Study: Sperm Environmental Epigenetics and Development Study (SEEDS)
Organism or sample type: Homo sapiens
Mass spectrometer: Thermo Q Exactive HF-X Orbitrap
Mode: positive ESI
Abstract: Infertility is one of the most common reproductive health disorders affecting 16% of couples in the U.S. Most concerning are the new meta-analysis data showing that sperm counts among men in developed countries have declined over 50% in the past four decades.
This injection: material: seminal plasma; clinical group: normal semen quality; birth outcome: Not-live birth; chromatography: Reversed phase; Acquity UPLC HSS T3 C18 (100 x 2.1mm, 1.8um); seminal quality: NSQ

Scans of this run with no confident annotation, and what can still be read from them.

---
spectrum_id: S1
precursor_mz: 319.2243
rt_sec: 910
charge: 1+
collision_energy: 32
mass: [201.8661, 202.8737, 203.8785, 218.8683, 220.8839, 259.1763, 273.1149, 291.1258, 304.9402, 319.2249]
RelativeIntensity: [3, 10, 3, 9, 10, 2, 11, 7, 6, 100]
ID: The ion is C18H32NaO3+. This ion alone may not settle the call.

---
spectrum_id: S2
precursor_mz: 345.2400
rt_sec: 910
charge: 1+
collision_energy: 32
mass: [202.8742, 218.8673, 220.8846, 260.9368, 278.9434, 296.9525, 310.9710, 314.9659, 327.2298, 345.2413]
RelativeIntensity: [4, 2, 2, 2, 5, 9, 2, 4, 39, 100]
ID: Precursor loses H2O to 327.2298. No formula scored well. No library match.

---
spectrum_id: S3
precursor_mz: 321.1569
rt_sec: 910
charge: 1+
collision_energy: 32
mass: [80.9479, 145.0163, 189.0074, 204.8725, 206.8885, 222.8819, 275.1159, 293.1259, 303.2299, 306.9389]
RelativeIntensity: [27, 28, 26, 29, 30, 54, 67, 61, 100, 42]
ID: Precursor loses C2H4 to 293.1259, C2H6O to 275.1159. No formula scored well. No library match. The spectrum may be mixed.

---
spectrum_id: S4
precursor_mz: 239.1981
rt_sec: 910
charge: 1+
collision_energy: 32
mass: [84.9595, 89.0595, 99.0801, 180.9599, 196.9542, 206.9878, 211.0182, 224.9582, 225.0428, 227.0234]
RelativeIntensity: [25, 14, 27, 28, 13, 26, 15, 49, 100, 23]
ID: Small ions: 89.0595 C4H9O2+. No formula scored well. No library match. The spectrum may be mixed.

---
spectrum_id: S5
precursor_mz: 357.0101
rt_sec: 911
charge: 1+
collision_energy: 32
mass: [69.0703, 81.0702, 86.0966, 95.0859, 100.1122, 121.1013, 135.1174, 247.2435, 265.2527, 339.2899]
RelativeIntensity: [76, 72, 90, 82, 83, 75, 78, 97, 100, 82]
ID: Reads as inorganic or metal-containing ion. A better scan would help confirm this. The spectrum may be mixed.

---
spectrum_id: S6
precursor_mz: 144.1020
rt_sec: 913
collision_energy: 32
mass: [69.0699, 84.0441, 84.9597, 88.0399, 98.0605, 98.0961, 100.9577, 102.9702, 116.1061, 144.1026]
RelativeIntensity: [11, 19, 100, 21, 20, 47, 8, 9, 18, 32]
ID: The ion is C7H14NO2+.

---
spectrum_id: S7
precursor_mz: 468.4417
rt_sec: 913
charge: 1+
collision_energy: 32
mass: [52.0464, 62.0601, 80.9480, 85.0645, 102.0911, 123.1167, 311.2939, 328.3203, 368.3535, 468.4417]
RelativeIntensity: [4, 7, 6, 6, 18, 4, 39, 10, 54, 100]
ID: [M+H]+ of C29H57NO3; probably CCCCCCCCCCCCCCCCCC(=O)OCCN1C(C)(C)CC(O)CC1(C)C or a near isomer.
Peaks: 468.4417 precursor; 368.3535 C23H46NO2+ loss of C6H12O; 328.3203 C20H42NO2+ loss of C9H16O; 311.2939 C20H39O2+ loss of C9H19NO; 123.1167 C9H15+; 102.0911 C5H12NO+; 85.0645 C5H9O+; 62.0601 C2H8NO+
Ranked candidates for C29H57NO3 [M+H]+: 70% CCCCCCCCCCCCCCCCCC(=O)OCCN1C(C)(C)CC(O)CC1(C)C; 30% other

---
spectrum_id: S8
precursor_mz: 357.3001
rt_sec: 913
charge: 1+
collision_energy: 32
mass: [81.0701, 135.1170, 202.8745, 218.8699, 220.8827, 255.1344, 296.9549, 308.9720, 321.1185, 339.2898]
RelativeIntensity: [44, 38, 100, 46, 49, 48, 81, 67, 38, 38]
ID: Ion formula probably C21H41O4+. Some main peaks are unassigned, so the spectrum may be mixed.

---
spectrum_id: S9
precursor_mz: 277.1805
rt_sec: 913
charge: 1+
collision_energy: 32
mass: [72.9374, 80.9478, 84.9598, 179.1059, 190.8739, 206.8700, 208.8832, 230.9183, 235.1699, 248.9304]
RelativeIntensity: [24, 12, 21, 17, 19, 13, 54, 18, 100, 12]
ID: Ion formula probably C17H25O3+. A better scan would help confirm this. The spectrum may be mixed.

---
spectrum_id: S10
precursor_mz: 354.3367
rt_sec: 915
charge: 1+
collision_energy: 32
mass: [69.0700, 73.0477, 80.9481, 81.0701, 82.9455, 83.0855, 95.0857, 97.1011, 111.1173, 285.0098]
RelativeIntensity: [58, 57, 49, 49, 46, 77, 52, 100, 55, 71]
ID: Ion formula probably C22H44NO2+.
Peaks: 111.1173 C8H15+; 97.1011 C7H13+; 95.0857 C7H11+; 83.0855 C6H11+; 81.0701 C6H9+; 69.0700 C5H9+

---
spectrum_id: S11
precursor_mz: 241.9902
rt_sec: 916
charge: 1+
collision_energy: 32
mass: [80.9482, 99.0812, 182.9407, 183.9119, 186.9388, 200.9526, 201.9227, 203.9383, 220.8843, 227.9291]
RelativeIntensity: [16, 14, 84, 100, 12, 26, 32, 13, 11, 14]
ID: Reads as inorganic or metal-containing ion.

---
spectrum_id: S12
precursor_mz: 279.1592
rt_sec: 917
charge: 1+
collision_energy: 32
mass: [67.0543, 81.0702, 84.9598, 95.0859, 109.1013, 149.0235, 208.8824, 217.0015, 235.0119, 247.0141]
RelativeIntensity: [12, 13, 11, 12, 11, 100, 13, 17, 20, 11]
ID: Tentatively Dibutyl phthalate, CCCCOC(=O)c1ccccc1C(=O)OCCCC or a related isomer (C16H22O4, [M+H]+). The spectrum may be mixed.
Peaks: 149.0235 C8H5O3+ loss of C8H18O; 109.1013 C8H13+ loss of C8H10O4; 95.0859 C7H11+ loss of C9H12O4; 81.0702 C6H9+ loss of C10H14O4; 67.0543 C5H7+
Ranked candidates for C16H22O4 [M+H]+: 10% Dibutyl phthalate, CCCCOC(=O)c1ccccc1C(=O)OCCCC; 5% Diisobutyl phthalate, CC(C)COC(=O)c1ccccc1C(=O)OCC(C)C; 3% Octyl hydrogen phthalate, CCCCCCCCOC(=O)c1ccccc1C(=O)O; 3% Butyl isobutyl phthalate, CCCCOC(=O)c1ccccc1C(=O)OCC(C)C; 79% other

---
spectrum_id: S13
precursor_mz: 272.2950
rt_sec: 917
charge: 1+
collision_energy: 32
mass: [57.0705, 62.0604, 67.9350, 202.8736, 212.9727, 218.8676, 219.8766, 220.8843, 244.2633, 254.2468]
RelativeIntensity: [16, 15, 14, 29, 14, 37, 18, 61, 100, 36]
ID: Ion formula probably C17H38NO+. This spectrum alone may not be enough to confirm it. The spectrum may be mixed.

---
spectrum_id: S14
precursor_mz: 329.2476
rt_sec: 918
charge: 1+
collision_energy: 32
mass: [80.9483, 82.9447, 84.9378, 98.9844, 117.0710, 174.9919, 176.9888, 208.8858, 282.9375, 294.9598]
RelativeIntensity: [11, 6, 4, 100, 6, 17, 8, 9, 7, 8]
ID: The ion is C22H33O2+. A better scan would help confirm this. Some main peaks are unassigned, so the spectrum may be mixed. The spectrum may be mixed.

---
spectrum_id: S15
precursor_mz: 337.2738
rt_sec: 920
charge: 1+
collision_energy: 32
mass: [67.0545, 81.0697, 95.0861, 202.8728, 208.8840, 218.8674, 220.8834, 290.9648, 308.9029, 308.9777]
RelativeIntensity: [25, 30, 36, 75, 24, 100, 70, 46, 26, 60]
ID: Small ions: 95.0861 C7H11+, 81.0697 C6H9+, 67.0545 C5H7+. No formula scored well. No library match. The spectrum may be mixed.

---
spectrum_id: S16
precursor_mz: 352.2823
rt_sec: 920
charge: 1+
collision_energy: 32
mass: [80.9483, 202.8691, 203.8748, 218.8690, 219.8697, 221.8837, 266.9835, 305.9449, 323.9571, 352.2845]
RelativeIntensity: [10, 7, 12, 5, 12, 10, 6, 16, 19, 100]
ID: The ion is C19H39NNaO3+. This ion alone may not settle the call. The spectrum may be mixed.

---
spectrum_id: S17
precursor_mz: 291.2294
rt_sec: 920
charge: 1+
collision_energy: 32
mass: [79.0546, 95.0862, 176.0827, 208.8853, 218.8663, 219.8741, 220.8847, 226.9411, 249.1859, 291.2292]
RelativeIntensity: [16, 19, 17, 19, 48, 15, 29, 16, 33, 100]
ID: Ion formula probably C17H32NaO2+. This ion alone may not settle the call. The spectrum may be mixed.

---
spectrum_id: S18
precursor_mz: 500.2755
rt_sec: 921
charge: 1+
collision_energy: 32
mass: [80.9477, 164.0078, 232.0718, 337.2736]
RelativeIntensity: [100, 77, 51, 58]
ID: The ion is C23H44NNaO7P+. A better scan would help confirm this.
Peaks: 337.2736 C21H37O3+ loss of C2H7NNaO4P; 232.0718 C7H16NNaO4P+; 164.0078 C2H8NNaO4P+

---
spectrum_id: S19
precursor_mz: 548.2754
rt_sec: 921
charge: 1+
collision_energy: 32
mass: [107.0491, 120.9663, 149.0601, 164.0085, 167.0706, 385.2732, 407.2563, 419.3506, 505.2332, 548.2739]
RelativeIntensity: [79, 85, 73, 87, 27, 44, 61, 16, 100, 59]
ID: A weak lead: LPE 22:6, C27H44NO7P, [M+Na]+.
Peaks: 548.2739 precursor; 505.2332 C25H39NaO7P+ loss of C2H5N; 385.2732 C25H37O3+ loss of C2H7NNaO4P; 167.0706 C9H11O3+; 164.0085 C2H8NNaO4P+; 149.0601 C9H9O2+; 107.0491 C7H7O+

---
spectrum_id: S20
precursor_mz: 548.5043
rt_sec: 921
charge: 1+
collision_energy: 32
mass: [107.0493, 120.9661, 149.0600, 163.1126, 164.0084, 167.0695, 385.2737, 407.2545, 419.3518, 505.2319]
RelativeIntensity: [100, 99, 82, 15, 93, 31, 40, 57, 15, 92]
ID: The ion is C35H66NO3+. A better scan would help confirm this. Some main peaks are unassigned, so the spectrum may be mixed. The spectrum may be mixed.

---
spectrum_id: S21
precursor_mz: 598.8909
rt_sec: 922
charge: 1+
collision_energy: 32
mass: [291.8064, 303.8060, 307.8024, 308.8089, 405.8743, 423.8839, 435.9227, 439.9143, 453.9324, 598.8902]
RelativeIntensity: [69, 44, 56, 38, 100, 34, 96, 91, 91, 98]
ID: Reads as inorganic or metal-containing ion.

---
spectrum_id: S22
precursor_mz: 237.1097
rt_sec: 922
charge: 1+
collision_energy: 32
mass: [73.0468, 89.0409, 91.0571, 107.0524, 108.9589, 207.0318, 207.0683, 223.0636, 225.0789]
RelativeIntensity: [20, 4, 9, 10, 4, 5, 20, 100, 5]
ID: Reads as siloxane background ion. The spectrum may be mixed.

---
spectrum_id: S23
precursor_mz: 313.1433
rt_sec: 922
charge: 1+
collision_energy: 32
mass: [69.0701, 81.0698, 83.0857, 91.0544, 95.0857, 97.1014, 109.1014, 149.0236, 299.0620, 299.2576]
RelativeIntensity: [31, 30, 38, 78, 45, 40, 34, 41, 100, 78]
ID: Small ions: 109.1014 C8H13+, 97.1014 C7H13+, 95.0857 C7H11+, 91.0544 C7H7+, 83.0857 C6H11+, 81.0698 C6H9+, 69.0701 C5H9+. Commonly read as 91.0544 (benzyl or tropylium), though other structures fit. No formula scored well. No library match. The spectrum may be mixed.

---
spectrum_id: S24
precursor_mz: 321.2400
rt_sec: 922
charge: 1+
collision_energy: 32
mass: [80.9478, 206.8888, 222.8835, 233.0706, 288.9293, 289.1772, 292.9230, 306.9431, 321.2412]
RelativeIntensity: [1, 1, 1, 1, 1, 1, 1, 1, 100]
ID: The ion is C18H34NaO3+. This ion alone may not settle the call.

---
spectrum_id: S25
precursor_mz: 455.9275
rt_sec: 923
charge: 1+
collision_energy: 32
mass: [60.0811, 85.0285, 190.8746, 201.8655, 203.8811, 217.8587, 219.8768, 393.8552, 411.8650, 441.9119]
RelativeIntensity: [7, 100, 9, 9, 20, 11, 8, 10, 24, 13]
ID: Reads as inorganic or metal-containing ion.

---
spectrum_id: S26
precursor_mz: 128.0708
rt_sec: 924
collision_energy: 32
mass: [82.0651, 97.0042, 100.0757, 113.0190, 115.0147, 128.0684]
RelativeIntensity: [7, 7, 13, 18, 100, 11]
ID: The ion is C6H10NO2+. A better scan would help confirm this. Some main peaks are unassigned, so the spectrum may be mixed.

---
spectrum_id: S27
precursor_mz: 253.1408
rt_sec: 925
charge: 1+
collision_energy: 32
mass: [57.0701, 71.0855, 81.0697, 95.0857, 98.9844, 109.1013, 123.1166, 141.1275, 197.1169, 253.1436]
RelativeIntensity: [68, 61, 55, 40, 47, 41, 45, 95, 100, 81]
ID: Small ions: 141.1275 C9H17O+, 123.1166 C9H15+, 109.1013 C8H13+, 95.0857 C7H11+, 81.0697 C6H9+, 71.0855 C5H11+, 57.0701 C4H9+. No formula scored well. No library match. The spectrum may be mixed.

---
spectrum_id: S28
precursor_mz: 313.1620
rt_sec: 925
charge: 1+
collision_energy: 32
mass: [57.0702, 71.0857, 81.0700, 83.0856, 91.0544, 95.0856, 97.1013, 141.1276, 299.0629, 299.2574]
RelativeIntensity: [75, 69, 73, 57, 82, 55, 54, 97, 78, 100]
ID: Small ions: 141.1276 C9H17O+, 97.1013 C7H13+, 95.0856 C7H11+, 91.0544 C7H7+, 83.0856 C6H11+, 81.0700 C6H9+, 71.0857 C5H11+, 57.0702 C4H9+. Commonly read as 91.0544 (benzyl or tropylium), though other structures fit. No formula scored well. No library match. The spectrum may be mixed.

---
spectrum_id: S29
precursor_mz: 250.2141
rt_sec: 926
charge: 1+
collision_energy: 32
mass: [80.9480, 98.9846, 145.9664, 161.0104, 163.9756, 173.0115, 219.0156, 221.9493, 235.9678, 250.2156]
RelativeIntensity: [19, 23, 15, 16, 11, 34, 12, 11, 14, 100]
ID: The ion is C14H29NNaO+. This ion alone may not settle the call.

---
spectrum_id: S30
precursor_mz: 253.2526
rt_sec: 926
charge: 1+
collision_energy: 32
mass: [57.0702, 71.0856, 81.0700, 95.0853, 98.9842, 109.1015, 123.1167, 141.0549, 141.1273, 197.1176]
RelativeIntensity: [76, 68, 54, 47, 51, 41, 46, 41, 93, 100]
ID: Small ions: 141.1273 C9H17O+, 123.1167 C9H15+, 109.1015 C8H13+, 95.0853 C7H11+, 81.0700 C6H9+, 71.0856 C5H11+, 57.0702 C4H9+. No formula scored well. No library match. The spectrum may be mixed.

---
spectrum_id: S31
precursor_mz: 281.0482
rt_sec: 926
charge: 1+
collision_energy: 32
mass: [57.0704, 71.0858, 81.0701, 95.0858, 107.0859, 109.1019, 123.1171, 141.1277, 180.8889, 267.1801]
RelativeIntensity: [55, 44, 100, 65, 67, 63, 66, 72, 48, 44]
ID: Small ions: 107.0859 C8H11+, 95.0858 C7H11+, 81.0701 C6H9+, 71.0858 C5H11+, 57.0704 C4H9+. No formula scored well. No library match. The spectrum may be mixed.

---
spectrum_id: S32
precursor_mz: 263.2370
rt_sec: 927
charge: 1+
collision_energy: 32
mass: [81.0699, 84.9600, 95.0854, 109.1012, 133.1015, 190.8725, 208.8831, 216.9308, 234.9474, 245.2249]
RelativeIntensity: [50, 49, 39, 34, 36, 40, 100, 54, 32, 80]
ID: Small ions: 133.1015 C10H13+, 109.1012 C8H13+, 95.0854 C7H11+, 81.0699 C6H9+. No formula scored well. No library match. The spectrum may be mixed.

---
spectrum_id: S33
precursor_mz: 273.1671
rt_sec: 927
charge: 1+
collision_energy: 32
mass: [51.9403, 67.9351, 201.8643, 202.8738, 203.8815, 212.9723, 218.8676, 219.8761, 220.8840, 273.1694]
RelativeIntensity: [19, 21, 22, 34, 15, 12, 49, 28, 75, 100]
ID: Reads as inorganic or metal-containing ion. The spectrum may be mixed.

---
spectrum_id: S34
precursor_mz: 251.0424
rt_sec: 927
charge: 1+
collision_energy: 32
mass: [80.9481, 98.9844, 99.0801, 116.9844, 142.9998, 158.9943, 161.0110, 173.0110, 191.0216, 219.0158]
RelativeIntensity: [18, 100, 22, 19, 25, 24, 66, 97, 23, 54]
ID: Reads as metal adduct ion.
